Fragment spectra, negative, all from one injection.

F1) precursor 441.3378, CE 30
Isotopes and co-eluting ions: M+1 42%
119.049 5 C8H7O-
145.029 20 C9H5O2-
441.336 100 C29H45O3- (precursor)
Annotation: Tentative composition C29H45O3-. (p = 0.88). tR 11.2 min.

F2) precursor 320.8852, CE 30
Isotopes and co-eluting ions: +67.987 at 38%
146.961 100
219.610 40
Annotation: Reads as inorganic or metal-containing ion. This scan alone may not settle the call. (p = 0.77). tR 11.6 min.

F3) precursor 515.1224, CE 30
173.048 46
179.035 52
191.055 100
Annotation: Composition C25H23O12-; not identified further. This scan alone may not settle the call. tR 11.4 min.

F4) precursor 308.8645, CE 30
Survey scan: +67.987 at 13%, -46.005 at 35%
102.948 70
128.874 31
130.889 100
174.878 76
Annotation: Reads as inorganic or metal-containing ion. (p = 0.80). tR 11.8 min.

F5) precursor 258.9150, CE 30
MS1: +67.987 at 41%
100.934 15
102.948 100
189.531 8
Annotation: Reads as inorganic or metal-containing ion. This scan alone may not settle the call. (p = 0.78). tR 11.6 min.

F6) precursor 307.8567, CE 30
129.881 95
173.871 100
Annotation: Reads as inorganic or metal-containing ion. This scan alone may not settle the call. (p = 0.78). tR 11.7 min.

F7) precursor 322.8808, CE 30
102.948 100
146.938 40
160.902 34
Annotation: Reads as inorganic or metal-containing ion. This scan alone may not settle the call. (p = 0.78). tR 11.6 min.

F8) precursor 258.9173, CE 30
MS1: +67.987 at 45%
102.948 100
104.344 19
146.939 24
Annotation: Reads as inorganic or metal-containing ion. (p = 0.80). tR 11.6 min.

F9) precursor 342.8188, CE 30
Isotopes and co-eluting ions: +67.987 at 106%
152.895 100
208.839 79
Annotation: Reads as inorganic or metal-containing ion. This scan alone may not settle the call. (p = 0.78). tR 11.7 min.

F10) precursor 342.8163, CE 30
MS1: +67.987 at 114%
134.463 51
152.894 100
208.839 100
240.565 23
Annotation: Reads as inorganic or metal-containing ion. This scan alone may not settle the call. (p = 0.77). tR 11.8 min.

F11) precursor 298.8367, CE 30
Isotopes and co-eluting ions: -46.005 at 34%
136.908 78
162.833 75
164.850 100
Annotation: Reads as inorganic or metal-containing ion. (p = 0.80). tR 11.6 min.

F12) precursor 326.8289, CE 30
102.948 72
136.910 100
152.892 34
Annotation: Reads as inorganic or metal-containing ion. (p = 0.80). tR 11.7 min.

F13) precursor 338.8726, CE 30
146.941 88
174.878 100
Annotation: Reads as inorganic or metal-containing ion. This scan alone may not settle the call. (p = 0.78). tR 11.6 min.

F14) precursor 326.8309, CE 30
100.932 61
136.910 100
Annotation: Reads as inorganic or metal-containing ion. This scan alone may not settle the call. (p = 0.75). tR 11.6 min.

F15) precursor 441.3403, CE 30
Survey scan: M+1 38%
145.029 20 C9H5O2-
422.032 5
441.338 100 C29H45O3- (precursor)
Annotation: Tentative composition C29H45O3-. This scan alone may not settle the call. (p = 0.76). tR 11.2 min.

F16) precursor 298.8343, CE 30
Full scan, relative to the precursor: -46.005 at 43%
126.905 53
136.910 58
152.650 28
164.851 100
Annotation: Reads as inorganic or metal-containing ion. (p = 0.80). tR 11.7 min.

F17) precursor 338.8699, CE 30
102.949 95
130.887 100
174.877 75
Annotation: Reads as inorganic or metal-containing ion. This scan alone may not settle the call. (p = 0.75). tR 11.7 min.

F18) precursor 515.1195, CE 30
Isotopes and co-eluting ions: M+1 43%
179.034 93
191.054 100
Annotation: Composition C25H23O12-; not identified further. This scan alone may not settle the call. tR 11.4 min.

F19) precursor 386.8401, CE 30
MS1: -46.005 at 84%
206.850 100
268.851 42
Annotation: Reads as inorganic or metal-containing ion. This scan alone may not settle the call. (p = 0.78). tR 11.6 min.

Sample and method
Sample origin: Ipomoea batatas
Mass spectrometer: Shimadzu LCMS-9030
Method: reversed-phase C18, negative mode, Shimadzu LCMS-9030 qTOF
Extract: 80% methanol
Material: leaves
Strain: Bellevue
Run details: chromatography: Reversed phase; Shim pack Velox C18 (100 x 2.1 mm, 2.7 um)
Data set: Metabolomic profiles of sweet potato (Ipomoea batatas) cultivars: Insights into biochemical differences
